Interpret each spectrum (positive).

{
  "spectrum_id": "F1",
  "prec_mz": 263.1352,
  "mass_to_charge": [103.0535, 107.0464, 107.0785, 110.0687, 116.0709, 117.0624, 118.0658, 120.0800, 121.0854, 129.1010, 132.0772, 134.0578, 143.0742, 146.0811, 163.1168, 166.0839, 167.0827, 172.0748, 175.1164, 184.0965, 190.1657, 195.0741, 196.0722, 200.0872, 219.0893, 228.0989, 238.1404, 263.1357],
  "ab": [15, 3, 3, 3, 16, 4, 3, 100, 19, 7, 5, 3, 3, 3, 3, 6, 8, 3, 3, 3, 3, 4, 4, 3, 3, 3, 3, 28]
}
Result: Low-mass fragments fit 116.0709 C5H10NO2+. Candidate ion formulas, none certain: C9H19N4O5+ 0.23. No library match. Eluted at 517 s.

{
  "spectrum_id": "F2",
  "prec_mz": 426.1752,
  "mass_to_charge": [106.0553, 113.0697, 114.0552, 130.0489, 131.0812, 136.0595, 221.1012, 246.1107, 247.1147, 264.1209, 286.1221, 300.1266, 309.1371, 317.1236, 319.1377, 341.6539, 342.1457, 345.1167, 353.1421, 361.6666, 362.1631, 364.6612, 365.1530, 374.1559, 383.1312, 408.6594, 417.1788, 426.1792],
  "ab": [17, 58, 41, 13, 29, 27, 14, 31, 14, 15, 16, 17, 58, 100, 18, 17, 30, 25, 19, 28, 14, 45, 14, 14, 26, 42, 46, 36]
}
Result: Mass differences fit C6H10O5 to 264.1209, C6H12O6 to 246.1107. No formula scored well. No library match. Eluted at 146 s.

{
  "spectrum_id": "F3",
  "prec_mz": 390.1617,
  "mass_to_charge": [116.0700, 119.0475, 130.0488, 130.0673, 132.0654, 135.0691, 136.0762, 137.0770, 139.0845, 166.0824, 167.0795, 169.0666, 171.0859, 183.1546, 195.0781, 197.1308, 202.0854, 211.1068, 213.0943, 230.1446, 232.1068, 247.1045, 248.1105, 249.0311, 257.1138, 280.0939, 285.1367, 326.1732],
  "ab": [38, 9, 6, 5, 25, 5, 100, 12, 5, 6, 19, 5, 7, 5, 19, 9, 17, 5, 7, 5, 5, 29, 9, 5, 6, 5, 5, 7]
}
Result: Low-mass fragments fit 116.0700 C5H10NO2+. No formula scored well. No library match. Eluted at 539 s.

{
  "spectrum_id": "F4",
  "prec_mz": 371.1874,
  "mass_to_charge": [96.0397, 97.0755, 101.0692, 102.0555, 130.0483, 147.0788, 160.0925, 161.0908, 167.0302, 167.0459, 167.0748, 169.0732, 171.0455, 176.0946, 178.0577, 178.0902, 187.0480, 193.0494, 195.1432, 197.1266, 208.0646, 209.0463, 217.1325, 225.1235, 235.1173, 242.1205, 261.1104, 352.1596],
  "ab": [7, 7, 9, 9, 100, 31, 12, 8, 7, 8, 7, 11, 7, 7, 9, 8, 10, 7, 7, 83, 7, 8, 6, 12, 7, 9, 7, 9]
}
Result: Low-mass fragments fit 161.0908 C6H13N2O3+, 102.0555 C4H8NO2+, 101.0692 C4H9N2O+. No formula scored well. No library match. Eluted at 544 s.

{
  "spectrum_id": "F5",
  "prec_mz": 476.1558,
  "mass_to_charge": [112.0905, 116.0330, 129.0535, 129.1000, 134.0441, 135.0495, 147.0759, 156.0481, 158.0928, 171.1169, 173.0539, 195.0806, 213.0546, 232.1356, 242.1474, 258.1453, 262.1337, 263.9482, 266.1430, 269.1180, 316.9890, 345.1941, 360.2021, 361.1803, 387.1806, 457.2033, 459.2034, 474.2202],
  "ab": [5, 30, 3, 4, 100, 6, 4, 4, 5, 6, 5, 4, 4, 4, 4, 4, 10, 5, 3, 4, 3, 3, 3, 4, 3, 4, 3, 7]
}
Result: Low-mass fragments fit 173.0539 C6H9N2O4+, 116.0330 C4H6NO3+. No formula scored well. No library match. Eluted at 99 s.

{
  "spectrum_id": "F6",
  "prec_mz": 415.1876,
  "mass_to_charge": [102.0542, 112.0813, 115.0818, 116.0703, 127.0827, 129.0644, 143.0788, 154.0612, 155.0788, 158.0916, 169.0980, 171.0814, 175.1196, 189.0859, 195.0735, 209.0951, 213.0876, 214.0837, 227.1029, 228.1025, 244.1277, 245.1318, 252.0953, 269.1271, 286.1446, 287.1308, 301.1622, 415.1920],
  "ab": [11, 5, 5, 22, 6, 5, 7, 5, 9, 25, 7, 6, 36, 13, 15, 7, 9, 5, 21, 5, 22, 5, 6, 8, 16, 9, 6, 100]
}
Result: Mass differences fit C5H7NO3 to 286.1446, C6H10O4 to 269.1271. Low-mass fragments fit 116.0703 C5H10NO2+, 102.0542 C4H8NO2+. No formula scored well. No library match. Eluted at 210 s.

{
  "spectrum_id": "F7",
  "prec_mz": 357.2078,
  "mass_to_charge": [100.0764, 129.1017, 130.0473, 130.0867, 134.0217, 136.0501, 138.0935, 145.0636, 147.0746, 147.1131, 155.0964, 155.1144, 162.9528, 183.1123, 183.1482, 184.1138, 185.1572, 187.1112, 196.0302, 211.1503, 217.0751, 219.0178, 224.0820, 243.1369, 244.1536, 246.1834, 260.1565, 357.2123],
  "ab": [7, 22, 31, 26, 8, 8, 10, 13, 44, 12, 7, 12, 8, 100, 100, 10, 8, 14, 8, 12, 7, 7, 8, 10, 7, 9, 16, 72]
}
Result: Mass differences fit C6H10O4 to 211.1503. Low-mass fragments fit 147.0746 C5H11N2O3+. No formula scored well. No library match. Eluted at 380 s.

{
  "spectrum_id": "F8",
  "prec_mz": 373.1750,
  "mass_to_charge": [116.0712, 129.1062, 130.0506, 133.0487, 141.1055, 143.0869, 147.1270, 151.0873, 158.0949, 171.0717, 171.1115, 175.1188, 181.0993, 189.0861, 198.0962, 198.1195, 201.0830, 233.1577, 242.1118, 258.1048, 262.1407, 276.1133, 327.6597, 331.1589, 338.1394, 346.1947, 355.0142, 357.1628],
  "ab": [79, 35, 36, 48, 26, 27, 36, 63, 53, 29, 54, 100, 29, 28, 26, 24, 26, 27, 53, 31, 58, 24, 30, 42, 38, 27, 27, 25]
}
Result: Mass differences fit H2O + NH3 to 338.1394. Low-mass fragments fit 116.0712 C5H10NO2+. No formula scored well. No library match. Eluted at 148 s.

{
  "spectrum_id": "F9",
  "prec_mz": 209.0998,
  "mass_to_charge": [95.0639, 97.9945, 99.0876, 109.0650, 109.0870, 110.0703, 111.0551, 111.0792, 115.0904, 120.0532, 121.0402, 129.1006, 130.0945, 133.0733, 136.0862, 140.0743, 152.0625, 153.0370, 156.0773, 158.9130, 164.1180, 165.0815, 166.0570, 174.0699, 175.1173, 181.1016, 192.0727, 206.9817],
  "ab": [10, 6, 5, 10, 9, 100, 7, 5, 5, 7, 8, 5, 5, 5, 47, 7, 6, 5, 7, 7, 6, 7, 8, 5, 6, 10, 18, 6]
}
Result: Mass differences fit NH3 to 192.0727. Candidate ion formulas, none certain: C7H14N4NaO2+ 0.32. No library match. Eluted at 89 s.

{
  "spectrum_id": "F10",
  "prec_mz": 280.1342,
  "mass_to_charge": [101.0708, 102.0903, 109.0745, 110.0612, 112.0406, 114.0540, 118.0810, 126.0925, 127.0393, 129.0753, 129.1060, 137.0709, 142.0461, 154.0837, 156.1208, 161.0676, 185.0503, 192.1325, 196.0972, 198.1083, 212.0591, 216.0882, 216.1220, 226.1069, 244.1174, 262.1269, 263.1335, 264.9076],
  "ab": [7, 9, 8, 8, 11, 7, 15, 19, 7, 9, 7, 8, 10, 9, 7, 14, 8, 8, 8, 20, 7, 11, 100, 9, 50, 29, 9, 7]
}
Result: Mass differences fit C6H10O5 to 118.0810. Low-mass fragments fit 112.0406 C5H6NO2+, 101.0708 C4H9N2O+. Candidate ion formulas, none certain: C11H23NO5P+ 0.31. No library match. Eluted at 135 s.

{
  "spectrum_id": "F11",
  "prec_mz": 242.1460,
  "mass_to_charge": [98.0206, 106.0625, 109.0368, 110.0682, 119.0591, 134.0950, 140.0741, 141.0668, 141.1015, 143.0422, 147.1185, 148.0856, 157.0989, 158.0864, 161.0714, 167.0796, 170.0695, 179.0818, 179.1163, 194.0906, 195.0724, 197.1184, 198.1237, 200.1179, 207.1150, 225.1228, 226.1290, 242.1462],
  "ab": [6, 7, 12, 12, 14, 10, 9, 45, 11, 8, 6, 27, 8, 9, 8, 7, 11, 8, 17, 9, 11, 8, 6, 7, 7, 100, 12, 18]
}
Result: Candidate ion formulas, none certain: C9H21N3NaO3+ 0.25. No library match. Eluted at 101 s.

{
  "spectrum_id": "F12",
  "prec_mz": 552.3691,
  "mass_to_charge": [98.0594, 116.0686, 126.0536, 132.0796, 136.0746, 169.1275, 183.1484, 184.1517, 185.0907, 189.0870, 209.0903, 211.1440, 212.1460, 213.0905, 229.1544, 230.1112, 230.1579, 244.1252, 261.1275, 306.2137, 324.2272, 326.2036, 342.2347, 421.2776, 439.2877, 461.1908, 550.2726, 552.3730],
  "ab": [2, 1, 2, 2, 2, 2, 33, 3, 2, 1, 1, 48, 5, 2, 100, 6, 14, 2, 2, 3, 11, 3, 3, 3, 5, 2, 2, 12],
  "ann": ["", "", "", "", "", "", "C10H19N2O+", "", "", "", "", "C11H19N2O2+", "", "", "C11H21N2O3+", "", "", "", "", "", "", "", "", "", "C22H39N4O5+", "", "", "C28H50N5O6+ (precursor)"]
}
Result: Ion C28H50N5O6+, likely [M+H]+ of C28H49N5O6; structure open. This scan alone may not settle the call. Eluted at 543 s.
Candidates for C28H49N5O6 [M+H]+, with the chance of each: CC(C)CC(N)C(=O)N1CCCC1C(=O)NC(CC(C)C)C(=O)N1CCCC1C(=O)NC(CC(C)C)C(=O)O: 0.26; CCC(C)C(N)C(=O)N1CCCC1C(=O)NC(C(=O)N1CCCC1C(=O)NC(C(=O)O)C(C)CC)C(C)CC (in silico): 0.08; something else: 0.66

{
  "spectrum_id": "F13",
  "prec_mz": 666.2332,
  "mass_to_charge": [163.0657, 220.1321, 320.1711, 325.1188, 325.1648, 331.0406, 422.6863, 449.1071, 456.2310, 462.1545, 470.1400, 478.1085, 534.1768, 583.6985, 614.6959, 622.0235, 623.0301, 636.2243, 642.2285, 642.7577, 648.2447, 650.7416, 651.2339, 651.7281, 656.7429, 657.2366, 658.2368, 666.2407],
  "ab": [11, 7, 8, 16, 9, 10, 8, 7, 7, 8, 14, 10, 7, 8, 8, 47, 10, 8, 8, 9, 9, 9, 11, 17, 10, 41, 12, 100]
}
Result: Mass differences fit CH2O to 636.2243. No formula scored well. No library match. Eluted at 376 s.

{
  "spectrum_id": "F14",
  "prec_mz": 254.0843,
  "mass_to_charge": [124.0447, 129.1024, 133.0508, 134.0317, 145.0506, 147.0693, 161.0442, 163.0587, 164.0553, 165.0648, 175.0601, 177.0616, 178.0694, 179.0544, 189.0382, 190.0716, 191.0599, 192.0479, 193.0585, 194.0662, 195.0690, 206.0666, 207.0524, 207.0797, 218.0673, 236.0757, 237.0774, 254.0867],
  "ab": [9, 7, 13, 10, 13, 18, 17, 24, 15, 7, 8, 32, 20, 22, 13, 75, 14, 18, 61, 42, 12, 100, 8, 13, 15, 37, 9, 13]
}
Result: Mass differences fit H2O to 236.0757. No formula scored well. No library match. Eluted at 185 s.

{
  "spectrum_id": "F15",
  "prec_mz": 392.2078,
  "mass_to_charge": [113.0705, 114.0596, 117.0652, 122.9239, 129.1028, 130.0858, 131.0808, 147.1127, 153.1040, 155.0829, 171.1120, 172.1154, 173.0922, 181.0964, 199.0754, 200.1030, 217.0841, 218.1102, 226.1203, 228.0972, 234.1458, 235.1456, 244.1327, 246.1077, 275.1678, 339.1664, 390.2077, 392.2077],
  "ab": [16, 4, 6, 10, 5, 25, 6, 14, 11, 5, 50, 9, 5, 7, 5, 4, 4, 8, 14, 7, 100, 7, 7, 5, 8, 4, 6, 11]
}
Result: Low-mass fragments fit 153.1040 C8H13N2O+. Candidate ion formulas, none certain: C22H26N5O2+ 0.28. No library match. Eluted at 83 s.

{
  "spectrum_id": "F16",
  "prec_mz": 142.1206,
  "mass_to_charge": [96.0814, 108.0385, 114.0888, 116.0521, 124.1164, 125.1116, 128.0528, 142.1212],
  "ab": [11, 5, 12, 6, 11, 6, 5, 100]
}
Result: Ion C8H16NO+, likely [M+H]+ of C8H15NO; structure open. Eluted at 575 s.

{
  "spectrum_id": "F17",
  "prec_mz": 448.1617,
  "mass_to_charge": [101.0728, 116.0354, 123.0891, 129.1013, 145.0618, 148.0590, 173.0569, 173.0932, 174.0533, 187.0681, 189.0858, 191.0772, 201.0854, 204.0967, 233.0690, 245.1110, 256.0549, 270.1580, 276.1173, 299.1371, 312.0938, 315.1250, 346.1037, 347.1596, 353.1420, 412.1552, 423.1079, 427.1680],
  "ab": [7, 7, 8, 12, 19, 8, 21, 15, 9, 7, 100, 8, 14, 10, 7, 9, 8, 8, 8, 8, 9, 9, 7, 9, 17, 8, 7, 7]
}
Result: Low-mass fragments fit 101.0728 C4H9N2O+. No formula scored well. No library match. Eluted at 148 s.

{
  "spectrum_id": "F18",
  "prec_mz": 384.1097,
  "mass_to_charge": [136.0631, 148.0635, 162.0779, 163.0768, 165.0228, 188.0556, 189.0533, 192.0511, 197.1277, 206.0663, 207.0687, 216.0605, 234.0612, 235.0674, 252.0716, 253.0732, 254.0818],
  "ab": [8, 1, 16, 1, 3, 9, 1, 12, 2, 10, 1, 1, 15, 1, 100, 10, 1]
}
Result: Ion C14H18N5O8+, likely [M+H]+ of C14H17N5O8; structure open. Eluted at 537 s.
Candidates for C14H17N5O8 [M+H]+, with the chance of each: S-N6-succinyladenosine, O=C(O)CC(Nc1ncnc2c1ncn2C1OC(CO)C(O)C1O)C(=O)O: 0.22; something else: 0.78

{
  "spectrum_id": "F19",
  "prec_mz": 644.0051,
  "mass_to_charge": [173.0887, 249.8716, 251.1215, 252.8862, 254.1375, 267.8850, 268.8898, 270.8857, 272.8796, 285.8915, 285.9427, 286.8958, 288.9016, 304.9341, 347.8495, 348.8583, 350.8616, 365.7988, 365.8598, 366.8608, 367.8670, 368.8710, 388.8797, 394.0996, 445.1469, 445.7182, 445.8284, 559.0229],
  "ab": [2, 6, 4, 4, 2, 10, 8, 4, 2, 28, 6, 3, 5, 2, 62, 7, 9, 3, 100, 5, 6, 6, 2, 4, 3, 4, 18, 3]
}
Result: Reads as inorganic or metal-containing ion. Eluted at 255 s.

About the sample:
Study organism: Colostethus panamansis
Mass spectrometer: maXis
Medium: R2A broth
Setting: ventral skin
Extract: ethyl acetate
Dataset: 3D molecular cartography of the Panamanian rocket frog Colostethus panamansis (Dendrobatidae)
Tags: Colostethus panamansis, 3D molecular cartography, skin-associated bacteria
